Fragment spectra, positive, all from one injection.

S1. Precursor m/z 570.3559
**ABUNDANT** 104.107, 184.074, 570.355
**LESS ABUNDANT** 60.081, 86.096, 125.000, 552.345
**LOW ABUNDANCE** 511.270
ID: Composition C30H53NO7P+; not identified further. Likely class: Glycerophospholipids. (p = 1.00). It comes off at 1011 s.
Peak assignments: 570.355 C30H53NO7P+ (precursor) | 552.345 C30H51NO6P+ (loss of H2O) | 184.074 C5H15NO4P+ | 125.000 C2H6O4P+ | 104.107 C5H14NO+ | 86.096 C5H12N+ | 60.081 C3H10N+

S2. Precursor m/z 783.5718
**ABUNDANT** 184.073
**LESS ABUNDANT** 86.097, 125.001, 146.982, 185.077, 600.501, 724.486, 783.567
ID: Tentative composition C42H82NNaO8P+. Likely class: Glycerophospholipids. What was isolated is the M+1 isotope of that ion. (p = 0.87). It comes off at 1006 s.

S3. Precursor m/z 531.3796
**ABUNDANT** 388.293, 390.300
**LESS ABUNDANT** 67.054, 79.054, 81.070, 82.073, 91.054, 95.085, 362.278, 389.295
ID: Candidate ion formulas, none certain: C31H51N2O5+, score 0.52. Under C31H51N2O5+: peaks explained: 390.300 C24H40NO3+, 95.085 C7H11+, 91.054 C7H7+, 81.070 C6H9+, 79.054 C6H7+, 67.054 C5H7+. It comes off at 986 s.

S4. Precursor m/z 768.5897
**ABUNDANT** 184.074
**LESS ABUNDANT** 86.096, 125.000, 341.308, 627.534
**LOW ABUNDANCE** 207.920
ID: Tentative composition C44H83NO7P+. Likely class: Glycerophospholipids. (p = 0.85). It comes off at 956 s.
Peak assignments: 627.534 C41H71O4+ (loss of C3H12NO3P) | 184.074 C5H15NO4P+ | 125.000 C2H6O4P+ | 86.096 C5H12N+

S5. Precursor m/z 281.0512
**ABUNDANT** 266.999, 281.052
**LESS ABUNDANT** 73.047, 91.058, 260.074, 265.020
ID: Likely siloxane background ion. (p = 0.95). It comes off at 800 s.

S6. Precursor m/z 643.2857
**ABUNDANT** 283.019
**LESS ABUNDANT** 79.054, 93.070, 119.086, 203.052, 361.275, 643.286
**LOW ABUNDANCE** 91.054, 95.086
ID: Likely the lipid LPI 20:4 (C29H49O12P, [M+Na]+). (p = 0.87). It comes off at 1000 s.
Peak assignments: 643.286 C29H49NaO12P+ (precursor) | 361.275 C23H37O3+ | 283.019 C6H13NaO9P+ | 203.052 C6H12NaO6+ | 119.086 C9H11+ | 95.086 C7H11+ | 93.070 C7H9+ | 91.054 C7H7+ | 79.054 C6H7+

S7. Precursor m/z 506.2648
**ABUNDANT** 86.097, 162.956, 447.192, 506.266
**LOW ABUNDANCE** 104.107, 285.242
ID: [M+K]+ of C22H46NO7P; a weak lead is CCCCCCCOCC(COP(=O)([O-])OCC[N+](C)(C)C)OC(=O)CCCCCC or something close to it. Likely class: Glycerophospholipids. (p = 0.52). It comes off at 932 s.
Peak assignments: 506.266 C22H46KNO7P+ (precursor) | 447.192 C19H37KO7P+ (loss of C3H9N) | 162.956 C2H5KO4P+ | 104.107 C5H14NO+ | 86.097 C5H12N+

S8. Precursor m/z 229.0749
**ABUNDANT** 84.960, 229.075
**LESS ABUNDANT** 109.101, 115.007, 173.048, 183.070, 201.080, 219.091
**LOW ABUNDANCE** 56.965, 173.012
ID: Likely calcium adduct ion: CaC9H17O4+. (p = 0.57). It comes off at 454 s.

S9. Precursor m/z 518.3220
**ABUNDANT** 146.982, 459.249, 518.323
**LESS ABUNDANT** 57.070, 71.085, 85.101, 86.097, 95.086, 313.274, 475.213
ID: Likely the lipid LPC 16:0 (C24H50NO7P, [M+Na]+). (p = 0.73). It comes off at 1017 s.
Peak assignments: 518.323 C24H50NNaO7P+ (precursor) | 459.249 C21H41NaO7P+ (loss of C3H9N) | 313.274 C19H37O3+ | 146.982 C2H5NaO4P+ | 95.086 C7H11+ | 86.097 C5H12N+ | 85.101 C6H13+ | 71.085 C5H11+ | 57.070 C4H9+

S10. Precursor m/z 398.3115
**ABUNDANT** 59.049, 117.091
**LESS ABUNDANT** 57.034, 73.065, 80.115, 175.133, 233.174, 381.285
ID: [M+NH4]+ of C19H40O7; a weak lead is COC(C)COC(C)COC(C)COC(C)COC(C)COC(C)CO or something close to it. Likely class: Organooxygen compounds. (p = 0.51). It comes off at 768 s.
Peak assignments: 381.285 C19H41O7+ (loss of NH3) | 175.133 C9H19O3+ | 117.091 C6H13O2+ | 73.065 C4H9O+ | 59.049 C3H7O+ | 57.034 C3H5O+
Ranked candidates for C19H40O7 [M+NH4]+: COC(C)COC(C)COC(C)COC(C)COC(C)COC(C)CO, p=0.06 | COCC(C)OCC(C)OCC(C)OCC(C)OCC(C)OCC(C)O, p=0.04 | something else, p=0.90

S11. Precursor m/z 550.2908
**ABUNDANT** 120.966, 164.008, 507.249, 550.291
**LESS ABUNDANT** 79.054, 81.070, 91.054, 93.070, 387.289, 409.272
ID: Likely the lipid LPE 22:5 (C27H46NO7P, [M+Na]+). (p = 0.79). It comes off at 1004 s.
Peak assignments: 550.291 C27H46NNaO7P+ (precursor) | 507.249 C25H41NaO7P+ (loss of C2H5N) | 409.272 C25H38NaO3+ (loss of C2H8NO4P) | 387.289 C25H39O3+ (loss of C2H7NNaO4P) | 164.008 C2H8NNaO4P+ | 93.070 C7H9+ | 91.054 C7H7+ | 81.070 C6H9+ | 79.054 C6H7+

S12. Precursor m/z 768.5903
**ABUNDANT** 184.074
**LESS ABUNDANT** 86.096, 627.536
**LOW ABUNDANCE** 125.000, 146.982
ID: Tentative composition C44H83NO7P+. Likely class: Glycerophospholipids. (p = 0.85). It comes off at 1011 s.
Peak assignments: 627.536 C41H71O4+ (loss of C3H12NO3P) | 184.074 C5H15NO4P+ | 125.000 C2H6O4P+ | 86.096 C5H12N+

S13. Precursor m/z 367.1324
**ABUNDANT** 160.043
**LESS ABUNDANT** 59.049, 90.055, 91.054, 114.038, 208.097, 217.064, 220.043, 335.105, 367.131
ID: Tentatively COC(=O)C(NC(=O)Cc1ccccc1)C1NC(C(=O)O)C(C)(C)S1 (C17H22N2O5S, [M+H]+). (p = 0.62). It comes off at 646 s.
Peak assignments: 367.131 C17H23N2O5S+ (precursor) | 220.043 C11H10NO2S+ (loss of C6H13NO3) | 208.097 C11H14NO3+ (loss of C6H9NO2S) | 160.043 C6H10NO2S+ | 114.038 C5H8NS+ | 91.054 C7H7+ | 90.055 C3H8NO2+ | 59.049 C3H7O+
Ranked candidates for C17H22N2O5S [M+H]+: COC(=O)C(NC(=O)Cc1ccccc1)C1NC(C(=O)O)C(C)(C)S1, p=0.62 | something else, p=0.38

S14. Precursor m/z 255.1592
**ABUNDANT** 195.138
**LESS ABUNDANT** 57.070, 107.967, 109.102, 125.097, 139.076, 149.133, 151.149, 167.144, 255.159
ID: Likely formula C14H22O4 ([M+H]+, ion C14H23O4+). (p = 0.89). It comes off at 817 s.
Peak assignments: 255.159 C14H23O4+ (precursor) | 195.138 C12H19O2+ (loss of C2H4O2) | 167.144 C11H19O+ (loss of C3H4O3) | 151.149 C11H19+ (loss of C3H4O4) | 149.133 C11H17+ (loss of C3H6O4) | 139.076 C8H11O2+ (loss of C6H12O2) | 125.097 C8H13O+ (loss of C6H10O3) | 109.102 C8H13+ (loss of C6H10O4) | 57.070 C4H9+ (loss of C10H14O4)

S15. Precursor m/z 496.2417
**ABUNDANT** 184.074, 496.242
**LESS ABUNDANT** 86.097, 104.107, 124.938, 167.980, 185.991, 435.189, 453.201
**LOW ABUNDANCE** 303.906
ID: Fragments with one fitting formula: 104.107 C5H14NO+, 86.097 C5H12N+. Often a marker: 104.107 (choline); isomers are possible. It comes off at 942 s.

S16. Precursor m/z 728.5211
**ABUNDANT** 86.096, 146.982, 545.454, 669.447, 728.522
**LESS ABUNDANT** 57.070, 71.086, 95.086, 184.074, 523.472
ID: Likely formula C38H76NO8P ([M+Na]+, ion C38H76NNaO8P+). Likely class: Glycerophospholipids. (p = 0.72). It comes off at 986 s.
Peak assignments: 728.522 C38H76NNaO8P+ (precursor) | 669.447 C35H67NaO8P+ (loss of C3H9N) | 545.454 C33H62NaO4+ (loss of C5H14NO4P) | 523.472 C33H63O4+ | 146.982 C2H5NaO4P+ | 95.086 C7H11+ | 86.096 C5H12N+ | 71.086 C5H11+ | 57.070 C4H9+

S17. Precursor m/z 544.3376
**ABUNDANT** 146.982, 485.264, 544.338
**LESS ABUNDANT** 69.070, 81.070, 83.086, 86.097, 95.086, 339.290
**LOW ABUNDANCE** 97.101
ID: Likely formula C26H52NO7P ([M+Na]+, ion C26H52NNaO7P+). Likely class: Glycerophospholipids. (p = 0.98). It comes off at 1037 s.
Peak assignments: 544.338 C26H52NNaO7P+ (precursor) | 485.264 C23H43NaO7P+ (loss of C3H9N) | 339.290 C21H39O3+ | 146.982 C2H5NaO4P+ | 97.101 C7H13+ | 95.086 C7H11+ | 86.097 C5H12N+ | 83.086 C6H11+ | 81.070 C6H9+ | 69.070 C5H9+

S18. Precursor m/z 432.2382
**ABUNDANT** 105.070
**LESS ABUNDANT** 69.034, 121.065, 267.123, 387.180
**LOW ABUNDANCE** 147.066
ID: Tentative composition C24H34NO6+. (p = 0.85). It comes off at 848 s.
Peak assignments: 387.180 C22H27O6+ (loss of C2H7N) | 267.123 C14H19O5+ (loss of C10H15NO) | 147.066 C6H11O4+ | 121.065 C8H9O+ | 105.070 C8H9+ | 69.034 C4H5O+

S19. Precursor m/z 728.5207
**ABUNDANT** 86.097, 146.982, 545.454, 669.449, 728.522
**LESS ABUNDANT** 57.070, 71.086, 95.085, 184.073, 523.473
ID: Likely formula C38H76NO8P ([M+Na]+, ion C38H76NNaO8P+). Likely class: Glycerophospholipids. (p = 0.72). It comes off at 1023 s.
Peak assignments: 728.522 C38H76NNaO8P+ (precursor) | 669.449 C35H67NaO8P+ (loss of C3H9N) | 545.454 C33H62NaO4+ (loss of C5H14NO4P) | 523.473 C33H63O4+ | 146.982 C2H5NaO4P+ | 95.085 C7H11+ | 86.097 C5H12N+ | 71.086 C5H11+ | 57.070 C4H9+

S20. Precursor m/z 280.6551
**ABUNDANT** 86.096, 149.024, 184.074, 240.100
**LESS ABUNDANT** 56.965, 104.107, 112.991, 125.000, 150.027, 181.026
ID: Not annotated. It comes off at 1035 s.

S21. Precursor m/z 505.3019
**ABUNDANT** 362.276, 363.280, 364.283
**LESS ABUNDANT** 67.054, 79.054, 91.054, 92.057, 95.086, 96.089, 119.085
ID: Losses from the precursor: C2H8NO4P to 364.283. Fragments with one fitting formula: 119.085 C9H11+, 95.086 C7H11+, 91.054 C7H7+, 79.054 C6H7+, 67.054 C5H7+. It comes off at 971 s.

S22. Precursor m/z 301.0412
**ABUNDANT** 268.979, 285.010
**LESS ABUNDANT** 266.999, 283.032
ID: Likely siloxane background ion. (p = 0.95). It comes off at 650 s.

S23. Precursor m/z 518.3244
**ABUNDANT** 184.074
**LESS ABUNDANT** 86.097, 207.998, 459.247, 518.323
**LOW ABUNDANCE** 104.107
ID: Likely formula C26H48NO7P ([M+H]+, ion C26H49NO7P+). Likely class: Glycerophospholipids. (p = 0.75). It comes off at 952 s.
Peak assignments: 518.323 C26H49NO7P+ (precursor) | 184.074 C5H15NO4P+ | 104.107 C5H14NO+ | 86.097 C5H12N+

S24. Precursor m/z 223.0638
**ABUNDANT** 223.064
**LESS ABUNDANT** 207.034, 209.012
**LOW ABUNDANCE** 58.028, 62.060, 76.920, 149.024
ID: Fragments with one fitting formula: 58.028 C2H4NO+. It comes off at 949 s.

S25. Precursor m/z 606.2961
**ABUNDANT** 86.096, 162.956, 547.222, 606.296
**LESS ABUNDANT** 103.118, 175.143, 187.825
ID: Tentatively the lipid LPC 22:6 (C30H50NO7P, [M+K]+). This ion alone may not settle the call. (p = 0.63). It comes off at 977 s.
Peak assignments: 606.296 C30H50KNO7P+ (precursor) | 547.222 C27H41KO7P+ (loss of C3H9N) | 162.956 C2H5KO4P+ | 86.096 C5H12N+

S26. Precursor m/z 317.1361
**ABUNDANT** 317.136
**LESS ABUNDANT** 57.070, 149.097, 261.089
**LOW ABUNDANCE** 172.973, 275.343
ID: Tentative composition C16H22NaO5+. (p = 0.62). It comes off at 868 s.
Peak assignments: 317.136 C16H22NaO5+ (precursor) | 149.097 C10H13O+ (loss of C6H9NaO4) | 57.070 C4H9+

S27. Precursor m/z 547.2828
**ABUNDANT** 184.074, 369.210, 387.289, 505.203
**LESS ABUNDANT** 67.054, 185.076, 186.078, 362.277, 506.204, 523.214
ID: Fragments with one fitting formula: 67.054 C5H7+. It comes off at 984 s.

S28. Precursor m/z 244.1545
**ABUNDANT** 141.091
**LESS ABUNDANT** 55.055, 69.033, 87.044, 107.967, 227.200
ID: [M+NH4]+ of C12H18O4; a weak lead is Butane-1,4-diyl bis(2-methylprop-2-enoate), C=C(C)C(=O)OCCCCOC(=O)C(=C)C or something close to it. (p = 0.70). It comes off at 915 s.
Peak assignments: 141.091 C8H13O2+ (loss of C4H9NO2) | 87.044 C4H7O2+ (loss of C8H15NO2) | 69.033 C4H5O+ (loss of C8H17NO3) | 55.055 C4H7+ (loss of C8H15NO4)
Ranked candidates for C12H18O4 [M+NH4]+: Butane-1,4-diyl bis(2-methylprop-2-enoate), C=C(C)C(=O)OCCCCOC(=O)C(=C)C, p=0.40 | 1,3-Butyleneglycol dimethacrylate, C=C(C)C(=O)OCCC(C)OC(=O)C(=C)C, p=0.27 | something else, p=0.33

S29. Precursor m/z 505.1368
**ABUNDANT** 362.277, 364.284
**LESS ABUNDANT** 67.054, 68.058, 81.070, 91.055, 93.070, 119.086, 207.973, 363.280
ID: Fragments with one fitting formula: 119.086 C9H11+, 93.070 C7H9+, 91.055 C7H7+, 81.070 C6H9+, 67.054 C5H7+. It comes off at 970 s.

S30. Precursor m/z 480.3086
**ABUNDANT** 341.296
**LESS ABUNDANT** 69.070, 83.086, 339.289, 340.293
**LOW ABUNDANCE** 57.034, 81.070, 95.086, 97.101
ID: Composition C23H47NO7P+; not identified further. It comes off at 1013 s.

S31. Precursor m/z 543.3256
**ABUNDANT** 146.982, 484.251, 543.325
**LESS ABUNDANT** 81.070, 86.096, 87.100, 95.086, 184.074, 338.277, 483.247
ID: Composition C26H50NNaO7P+; not identified further. What was isolated is the M+1 isotope of that ion. It comes off at 982 s.

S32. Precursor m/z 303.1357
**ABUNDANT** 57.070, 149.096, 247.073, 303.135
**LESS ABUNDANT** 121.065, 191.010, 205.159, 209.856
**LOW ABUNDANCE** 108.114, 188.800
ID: Tentative composition C14H24O5P+. (p = 0.65). It comes off at 797 s.
Peak assignments: 303.135 C14H24O5P+ (precursor) | 247.073 C10H16O5P+ (loss of C4H8) | 205.159 C14H21O+ (loss of H3PO4) | 191.010 C6H8O5P+ (loss of C8H16) | 149.096 C10H13O+ (loss of C4H11O4P) | 121.065 C8H9O+ (loss of C6H15O4P) | 57.070 C4H9+
Ranked candidates for C14H23O5P [M+H]+: (3,5-ditert-butyl-4-hydroxyphenyl) dihydrogen phosphate, CC(C)(C)c1cc(OP(=O)(O)O)cc(C(C)(C)C)c1O, p=0.19 | CC(C)(C)c1cc(OP(=O)(O)O)c(C(C)(C)C)cc1O (in silico), p=0.04 | something else, p=0.77

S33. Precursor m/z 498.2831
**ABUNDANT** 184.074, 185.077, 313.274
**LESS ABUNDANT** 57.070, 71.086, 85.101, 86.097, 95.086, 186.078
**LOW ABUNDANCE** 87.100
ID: Tentatively the lipid LPS 16:0 (C22H44NO9P, [M+H]+). (p = 0.54). It comes off at 1021 s.
Peak assignments: 313.274 C19H37O3+ (loss of C3H8NO6P) | 184.074 C5H15NO4P+ | 95.086 C7H11+ | 86.097 C5H12N+ | 85.101 C6H13+ | 71.086 C5H11+ | 57.070 C4H9+

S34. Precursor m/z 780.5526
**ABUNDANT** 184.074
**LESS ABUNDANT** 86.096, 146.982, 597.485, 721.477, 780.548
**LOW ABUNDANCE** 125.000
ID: Likely the lipid PC 36:5 (C44H78NO8P, [M+H]+). (p = 0.81). It comes off at 1006 s.
Peak assignments: 780.548 C44H79NO8P+ (precursor) | 597.485 C32H70O7P+ (loss of C12H9NO) | 184.074 C5H15NO4P+ | 125.000 C2H6O4P+ | 86.096 C5H12N+

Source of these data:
Instrument: Q Exactive HF
Preparation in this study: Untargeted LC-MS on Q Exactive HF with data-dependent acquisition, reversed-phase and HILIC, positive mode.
Run type: pooled QC
Method: reversed-phase LC, positive mode, DDA
Title: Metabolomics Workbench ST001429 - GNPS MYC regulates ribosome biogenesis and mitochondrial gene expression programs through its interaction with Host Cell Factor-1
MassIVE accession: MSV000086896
